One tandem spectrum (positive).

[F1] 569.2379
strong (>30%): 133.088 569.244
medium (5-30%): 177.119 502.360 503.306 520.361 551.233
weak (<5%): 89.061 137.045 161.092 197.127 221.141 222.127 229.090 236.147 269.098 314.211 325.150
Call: Neutral losses: H2O to 551.233. By mass alone: 161.092 C6H13N2O3+, 89.061 C4H9O2+. Observed at 1.8 min.

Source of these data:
Species: Haliotis discus hannai
Instrument: ABI Sciex 5600 TripleTOF
Study design: Juvenile Pacific abalone were acclimated at 10 °C or 30 °C for 62 days, then exposed to acute 31 °C heat stress. Hepatopancreas metabolomes were compared before and after heat exposure to study metabolic adaptation to heat.
This injection: treatment: 31 °C acute heat for 3 hours; acclimation: 30 °C for 62 days; material: hepatopancreas; method: positive ion mode, HILIC; heat exposure: group H exposure to 31°C for 3hours
Data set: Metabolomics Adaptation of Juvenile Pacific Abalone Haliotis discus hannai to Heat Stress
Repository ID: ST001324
